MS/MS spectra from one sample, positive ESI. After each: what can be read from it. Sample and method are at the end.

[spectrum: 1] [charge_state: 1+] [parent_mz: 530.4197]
[91.0546] 12 C7H7+
[95.0850] 15 C7H11+
[103.0388] 100 C4H7O3+
[109.1012] 11 C8H13+
[113.0234] 9 C5H5O3+
[119.0853] 21 C9H11+
[120.9658] 15
[121.1013] 12 C9H13+
[131.0851] 11 C10H11+
[133.1008] 17 C10H13+
[157.0491] 22 C7H9O4+
[203.1791] 21 C15H23+
[269.2249] 10 C20H29+
[270.2779] 24 C17H36NO+
[271.1922] 11 C18H25NO+•
[300.9093] 45
[318.9196] 9
[355.9274] 9
[367.2860] 12
[389.2943] 47 C24H39NO3+•
[456.2745] 33
[512.3351] 19
END
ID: Tentative composition C33H56NO4+. It comes off at 21.2 min.

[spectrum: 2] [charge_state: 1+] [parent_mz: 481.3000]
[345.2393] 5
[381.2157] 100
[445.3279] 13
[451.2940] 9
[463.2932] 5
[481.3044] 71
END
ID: Ranked ion formulas (unconfirmed): C24H41N4O6+ (77% of fragment height). It comes off at 23.2 min.

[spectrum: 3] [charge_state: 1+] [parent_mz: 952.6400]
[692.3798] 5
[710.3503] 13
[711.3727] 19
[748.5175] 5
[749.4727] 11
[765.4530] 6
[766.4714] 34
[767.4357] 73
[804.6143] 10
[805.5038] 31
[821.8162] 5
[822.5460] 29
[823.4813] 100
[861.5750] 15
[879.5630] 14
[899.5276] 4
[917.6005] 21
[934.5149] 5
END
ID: Losses from the precursor: H2O + NH3 to 917.6005, C3H9NO2 to 861.5750. It comes off at 25.4 min.

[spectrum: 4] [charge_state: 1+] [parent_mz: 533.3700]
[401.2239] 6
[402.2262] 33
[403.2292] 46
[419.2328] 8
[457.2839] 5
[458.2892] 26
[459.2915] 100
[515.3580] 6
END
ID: Ranked ion formulas (unconfirmed): C28H53O9+ (61% of fragment height). It comes off at 26.9 min.

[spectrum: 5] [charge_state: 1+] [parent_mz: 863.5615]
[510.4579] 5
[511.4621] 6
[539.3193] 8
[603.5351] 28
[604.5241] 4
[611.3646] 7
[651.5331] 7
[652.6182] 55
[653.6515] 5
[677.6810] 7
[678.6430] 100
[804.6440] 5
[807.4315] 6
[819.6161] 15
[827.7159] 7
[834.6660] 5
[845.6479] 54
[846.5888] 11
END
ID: Tentative composition C45H84O13P+. Much of the strong signal is not assigned to this ion. It comes off at 27.4 min.

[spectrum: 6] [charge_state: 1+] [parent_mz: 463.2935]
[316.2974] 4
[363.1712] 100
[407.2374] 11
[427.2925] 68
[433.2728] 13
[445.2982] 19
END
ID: Ranked ion formulas (unconfirmed): C29H39N2O3+ (49% of fragment height). It comes off at 27.9 min.

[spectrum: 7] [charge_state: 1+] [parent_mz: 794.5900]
[183.9948] 100
[387.3478] 11 C23H47O4+
[390.3258] 15
[408.3164] 31
[418.3364] 11
[436.2856] 24 C28H38NO3+
[457.3245] 12
[495.4534] 11
[521.5336] 23
[523.4890] 44
[528.3161] 11
[549.5728] 35
[607.5519] 37
[608.6237] 14
[609.5519] 62
[653.5875] 33
[654.6461] 11
[735.5615] 12
[759.4652] 10
[760.6262] 13
[776.5642] 81
[777.6638] 26
END
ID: Tentative composition C42H85NO10P+. It comes off at 30.0 min.

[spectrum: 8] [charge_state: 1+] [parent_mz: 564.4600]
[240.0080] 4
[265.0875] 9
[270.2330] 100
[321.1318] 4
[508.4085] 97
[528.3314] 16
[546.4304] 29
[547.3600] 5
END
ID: Ranked ion formulas (unconfirmed): C34H62NO5+ (58% of fragment height). If right, neutral C34H58O5, [M+NH4]+. It comes off at 30.7 min.

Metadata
Source: Homo sapiens
MS platform: LTQ Orbitrap Velos
Preparation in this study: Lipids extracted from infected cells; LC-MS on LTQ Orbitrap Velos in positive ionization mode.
Treatment: icSARS-CoV infection
Material: cells
Dose: MOI 5
Time: 12 h post-infection
Strain: 2B4
Method: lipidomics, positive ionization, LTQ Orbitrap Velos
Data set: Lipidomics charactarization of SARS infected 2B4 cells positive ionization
Tags: proteomics
